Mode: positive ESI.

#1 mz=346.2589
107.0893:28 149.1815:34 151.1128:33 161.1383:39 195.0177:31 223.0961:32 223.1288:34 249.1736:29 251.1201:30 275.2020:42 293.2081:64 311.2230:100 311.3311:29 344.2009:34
Ion formula probably C18H36NO5+. This scan alone may not settle the call. Some main peaks are unassigned, so the spectrum may be mixed. Elutes at 3.9 min.

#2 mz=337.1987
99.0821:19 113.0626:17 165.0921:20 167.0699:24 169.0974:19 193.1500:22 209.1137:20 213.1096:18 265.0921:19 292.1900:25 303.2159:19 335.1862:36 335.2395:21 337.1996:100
Ion formula probably C17H30NaO5+. Another ion of the same compound would help confirm this. Elutes at 3.7 min.

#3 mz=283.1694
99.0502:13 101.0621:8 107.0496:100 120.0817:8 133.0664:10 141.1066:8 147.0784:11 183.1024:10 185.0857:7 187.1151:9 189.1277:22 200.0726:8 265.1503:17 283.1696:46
Ion formula probably C19H23O2+. Elutes at 3.7 min.
Annotated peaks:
107.0496: C7H7O+
133.0664: C9H9O+
189.1277: C13H17O+ (loss of C6H6O)
283.1696: C19H23O2+ (precursor)

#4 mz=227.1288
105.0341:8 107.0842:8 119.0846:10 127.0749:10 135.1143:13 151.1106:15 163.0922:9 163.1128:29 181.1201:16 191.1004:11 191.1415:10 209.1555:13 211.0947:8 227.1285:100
Ion formula probably C12H19O4+. Elutes at 3.7 min.

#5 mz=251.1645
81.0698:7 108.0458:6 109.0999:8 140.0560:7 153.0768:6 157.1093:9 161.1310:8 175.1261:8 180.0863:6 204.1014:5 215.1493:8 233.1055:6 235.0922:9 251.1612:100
The ion is C15H23O3+. This scan alone may not settle the call. Elutes at 3.9 min.

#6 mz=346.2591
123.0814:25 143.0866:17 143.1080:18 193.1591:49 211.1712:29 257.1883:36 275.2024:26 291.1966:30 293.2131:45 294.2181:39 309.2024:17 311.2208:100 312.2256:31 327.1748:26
Ion formula probably C18H36NO5+. This scan alone may not settle the call. Elutes at 3.8 min.

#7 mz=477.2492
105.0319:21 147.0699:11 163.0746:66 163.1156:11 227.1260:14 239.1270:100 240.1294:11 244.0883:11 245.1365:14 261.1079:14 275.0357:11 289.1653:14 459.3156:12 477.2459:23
C26H37O8+; most likely C13H18O4 as [2M+H]+. No structure assigned. Likely class: Benzene and substituted derivatives. Another ion of the same compound would help confirm this. Elutes at 4.1 min.
Annotated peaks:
105.0319: C7H5O+
163.0746: C10H11O2+
227.1260: C12H19O4+
239.1270: C13H19O4+
245.1365: C12H21O5+
289.1653: C14H25O6+
477.2459: C26H37O8+ (precursor)

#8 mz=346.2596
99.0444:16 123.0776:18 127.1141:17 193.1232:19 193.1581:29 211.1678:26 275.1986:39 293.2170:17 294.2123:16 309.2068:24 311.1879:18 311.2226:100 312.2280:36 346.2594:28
Ion formula probably C18H36NO5+. This scan alone may not settle the call. Elutes at 3.8 min.
Annotated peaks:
99.0444: C5H7O2+
211.1678: C13H23O2+
275.1986: C18H27O2+ (loss of H9NO3)
311.2226: C18H31O4+ (loss of H2O + NH3)
346.2594: C18H36NO5+ (precursor)
Possible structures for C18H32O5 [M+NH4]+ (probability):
CCCCCC1CCCCCC(O)CC(O)C(O)C=CC(=O)O1 (0.14)
not listed (0.86)

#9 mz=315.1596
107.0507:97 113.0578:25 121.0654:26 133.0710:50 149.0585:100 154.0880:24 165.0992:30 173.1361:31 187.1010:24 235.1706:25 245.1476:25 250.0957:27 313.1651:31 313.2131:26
Ion formula probably C19H23O4+. Some main peaks are unassigned, so the spectrum may be mixed. Elutes at 3.7 min.

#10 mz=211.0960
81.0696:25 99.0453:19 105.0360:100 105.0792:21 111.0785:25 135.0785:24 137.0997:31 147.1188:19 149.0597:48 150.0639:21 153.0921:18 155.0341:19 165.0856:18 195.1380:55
Ion formula probably C11H15O4+. Some main peaks are unassigned, so the spectrum may be mixed. Elutes at 3.7 min.

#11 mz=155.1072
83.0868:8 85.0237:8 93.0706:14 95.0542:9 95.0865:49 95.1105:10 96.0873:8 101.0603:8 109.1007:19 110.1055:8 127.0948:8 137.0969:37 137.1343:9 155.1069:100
C9H15O2+; most likely C9H14O2 as [M+H]+. No structure assigned. This scan alone may not settle the call. Elutes at 3.6 min.
Annotated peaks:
83.0868: C6H11+ (loss of C3H4O2)
93.0706: C7H9+ (loss of C2H6O2)
95.0865: C7H11+ (loss of C2H4O2)
101.0603: C5H9O2+ (loss of C4H6)
109.1007: C8H13+ (loss of CH2O2)
137.0969: C9H13O+ (loss of H2O)
155.1069: C9H15O2+ (precursor)
Possible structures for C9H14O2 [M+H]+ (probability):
Octahydrocoumarin, trans-(-)-, O=C1CCC2CCCCC2O1 (0.05)
5-pentyl-3H-furan-2-one, CCCCCC1=CCC(=O)O1 (0.04)
CCCCC1C=CCC(=O)O1 (in silico) (0.03)
not listed (0.88)

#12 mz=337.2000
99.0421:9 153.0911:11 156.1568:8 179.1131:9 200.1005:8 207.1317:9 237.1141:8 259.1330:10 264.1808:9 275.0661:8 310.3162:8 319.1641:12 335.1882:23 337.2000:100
Ion formula probably C15H25N6O3+. This scan alone may not settle the call. Elutes at 4.0 min.
Annotated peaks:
153.0911: C9H13O2+
179.1131: C5H15N4O3+
237.1141: C14H13N4+
259.1330: C12H15N6O+ (loss of C3H10O2)
264.1808: C13H22N5O+ (loss of C2H3NO2)
337.2000: C15H25N6O3+ (precursor)

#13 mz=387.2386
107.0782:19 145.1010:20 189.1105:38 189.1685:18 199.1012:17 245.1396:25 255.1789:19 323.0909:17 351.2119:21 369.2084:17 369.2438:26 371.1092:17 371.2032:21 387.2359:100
The ion is C20H35O7+. Another ion of the same compound would help confirm this. Some main peaks are unassigned, so the spectrum may be mixed. Elutes at 4.1 min.

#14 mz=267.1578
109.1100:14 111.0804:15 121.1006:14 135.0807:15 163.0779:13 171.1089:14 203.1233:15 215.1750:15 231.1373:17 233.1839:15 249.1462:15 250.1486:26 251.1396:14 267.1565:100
Ion formula probably C15H23O4+. Elutes at 4.3 min.

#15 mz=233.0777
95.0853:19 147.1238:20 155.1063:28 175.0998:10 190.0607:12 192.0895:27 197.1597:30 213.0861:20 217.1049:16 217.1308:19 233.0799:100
Ion formula probably C11H14NaO4+. Another ion of the same compound would help confirm this. Elutes at 3.8 min.

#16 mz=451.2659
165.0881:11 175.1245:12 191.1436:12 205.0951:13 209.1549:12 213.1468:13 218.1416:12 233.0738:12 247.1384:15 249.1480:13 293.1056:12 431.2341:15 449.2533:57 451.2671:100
Unknown. Elutes at 4.2 min.

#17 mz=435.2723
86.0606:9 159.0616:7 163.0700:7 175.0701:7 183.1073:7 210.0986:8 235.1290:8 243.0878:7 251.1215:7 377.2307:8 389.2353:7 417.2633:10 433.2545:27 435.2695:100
Losses from the precursor: H2O to 417.2633. Low-mass fragments fit 86.0606 C4H8NO+. Elutes at 4.2 min.

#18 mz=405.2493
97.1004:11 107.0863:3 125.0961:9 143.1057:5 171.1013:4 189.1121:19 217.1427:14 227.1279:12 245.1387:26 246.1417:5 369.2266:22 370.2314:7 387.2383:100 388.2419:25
Ion formula probably C20H37O8+. Elutes at 4.2 min.
Annotated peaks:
97.1004: C7H13+
125.0961: C8H13O+
143.1057: C8H15O2+
171.1013: C9H15O3+
189.1121: C9H17O4+
217.1427: C11H21O4+
227.1279: C12H19O4+
245.1387: C12H21O5+
369.2266: C20H33O6+ (loss of 2 H2O)
387.2383: C20H35O7+ (loss of H2O)

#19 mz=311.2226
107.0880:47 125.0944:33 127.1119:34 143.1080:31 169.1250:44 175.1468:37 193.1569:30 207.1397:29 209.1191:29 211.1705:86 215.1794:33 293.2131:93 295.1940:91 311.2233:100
Ion formula probably C18H31O4+. Elutes at 3.8 min.
Annotated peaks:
125.0944: C8H13O+
127.1119: C8H15O+
143.1080: C8H15O2+
175.1468: C13H19+
193.1569: C13H21O+
207.1397: C13H19O2+
209.1191: C12H17O3+
211.1705: C13H23O2+
215.1794: C16H23+ (loss of C2H8O4)
293.2131: C18H29O3+ (loss of H2O)
295.1940: C17H27O4+ (loss of CH4)
311.2233: C18H31O4+ (precursor)
Possible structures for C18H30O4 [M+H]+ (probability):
CCCC1OC2OC3(C)CCC4C(C)CCC(C1C)C24OO3 (0.13)
CCCCC1COC2OC3(C)CCC4C(C)CCC1C24OO3 (0.07)
not listed (0.80)

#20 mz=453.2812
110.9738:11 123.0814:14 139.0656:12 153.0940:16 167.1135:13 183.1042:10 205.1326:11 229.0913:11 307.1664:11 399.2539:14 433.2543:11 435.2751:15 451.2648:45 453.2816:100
Losses from the precursor: H2O to 435.2751, 3 H2O to 399.2539. Elutes at 3.6 min.

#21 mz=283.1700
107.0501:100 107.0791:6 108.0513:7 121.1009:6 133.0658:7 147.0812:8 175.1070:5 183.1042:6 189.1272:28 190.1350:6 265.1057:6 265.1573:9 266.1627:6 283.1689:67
Ion formula probably C19H23O2+. Elutes at 3.6 min.
Annotated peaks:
107.0501: C7H7O+
121.1009: C9H13+
133.0658: C9H9O+
147.0812: C10H11O+
189.1272: C13H17O+ (loss of C6H6O)
265.1573: C19H21O+ (loss of H2O)
283.1689: C19H23O2+ (precursor)

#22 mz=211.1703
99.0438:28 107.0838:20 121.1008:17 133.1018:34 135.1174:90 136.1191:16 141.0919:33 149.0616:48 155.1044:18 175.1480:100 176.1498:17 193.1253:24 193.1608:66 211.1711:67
Ion formula probably C13H23O2+. Elutes at 3.9 min.
Annotated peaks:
99.0438: C5H7O2+
107.0838: C8H11+
121.1008: C9H13+ (loss of C4H10O2)
133.1018: C10H13+ (loss of C3H10O2)
135.1174: C10H15+ (loss of C3H8O2)
141.0919: C8H13O2+ (loss of C5H10)
175.1480: C13H19+ (loss of 2 H2O)
193.1608: C13H21O+ (loss of H2O)
211.1711: C13H23O2+ (precursor)

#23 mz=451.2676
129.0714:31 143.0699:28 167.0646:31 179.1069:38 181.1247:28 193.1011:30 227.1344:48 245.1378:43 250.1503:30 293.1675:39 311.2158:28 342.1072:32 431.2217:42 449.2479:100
Unassigned. Elutes at 3.9 min.

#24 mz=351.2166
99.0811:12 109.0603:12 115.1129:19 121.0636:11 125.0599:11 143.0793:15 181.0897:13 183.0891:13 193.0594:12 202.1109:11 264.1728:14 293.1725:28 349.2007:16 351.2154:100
Ion formula probably C20H31O5+. This scan alone may not settle the call. Elutes at 3.9 min.

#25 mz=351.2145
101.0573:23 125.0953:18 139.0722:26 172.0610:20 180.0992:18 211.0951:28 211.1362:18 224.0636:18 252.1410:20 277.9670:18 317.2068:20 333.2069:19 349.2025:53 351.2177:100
Ion formula probably C20H31O5+. This scan alone may not settle the call. Some main peaks are unassigned, so the spectrum may be mixed. Elutes at 3.6 min.

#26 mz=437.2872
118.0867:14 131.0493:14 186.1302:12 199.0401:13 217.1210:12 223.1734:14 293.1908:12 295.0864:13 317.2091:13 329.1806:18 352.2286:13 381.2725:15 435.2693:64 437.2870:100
Low-mass fragments fit 118.0867 C5H12NO2+. Elutes at 4.0 min.

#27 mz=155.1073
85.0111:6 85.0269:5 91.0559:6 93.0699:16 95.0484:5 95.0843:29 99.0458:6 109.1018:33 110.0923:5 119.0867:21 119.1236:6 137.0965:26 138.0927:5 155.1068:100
C9H15O2+; most likely C9H14O2 as [M+H]+. No structure assigned. Elutes at 3.8 min.
Annotated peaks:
85.0269: C4H5O2+ (loss of C5H10)
91.0559: C7H7+ (loss of C2H8O2)
93.0699: C7H9+ (loss of C2H6O2)
95.0484: C6H7O+ (loss of C3H8O)
95.0843: C7H11+ (loss of C2H4O2)
99.0458: C5H7O2+ (loss of C4H8)
109.1018: C8H13+ (loss of CH2O2)
119.0867: C9H11+ (loss of 2 H2O)
137.0965: C9H13O+ (loss of H2O)
155.1068: C9H15O2+ (precursor)
Possible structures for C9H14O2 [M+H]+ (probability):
5-pent-1-enyloxolan-2-one, CCCC=CC1CCC(=O)O1 (0.13)
5-(3-methylbut-1-enyl)oxolan-2-one, CC(C)C=CC1CCC(=O)O1 (0.04)
not listed (0.83)

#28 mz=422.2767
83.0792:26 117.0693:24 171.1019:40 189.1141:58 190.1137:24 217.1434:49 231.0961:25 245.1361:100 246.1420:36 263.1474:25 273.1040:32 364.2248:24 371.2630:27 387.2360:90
The ion is C20H40NO8+. This scan alone may not settle the call. Elutes at 4.1 min.

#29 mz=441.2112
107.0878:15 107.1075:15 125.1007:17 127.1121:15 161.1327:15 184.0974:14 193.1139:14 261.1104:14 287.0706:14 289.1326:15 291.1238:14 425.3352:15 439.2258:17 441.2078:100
Ion formula probably C20H34NaO9+. Another ion of the same compound would help confirm this. Elutes at 4.1 min.

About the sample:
MS platform: maXis
Study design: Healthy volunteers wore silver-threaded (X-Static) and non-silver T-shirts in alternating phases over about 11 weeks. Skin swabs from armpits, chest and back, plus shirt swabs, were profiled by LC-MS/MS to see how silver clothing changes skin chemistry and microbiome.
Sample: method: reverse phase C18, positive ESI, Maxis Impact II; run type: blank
Project: Lululemon clothes study
Keywords: clothes, beauty
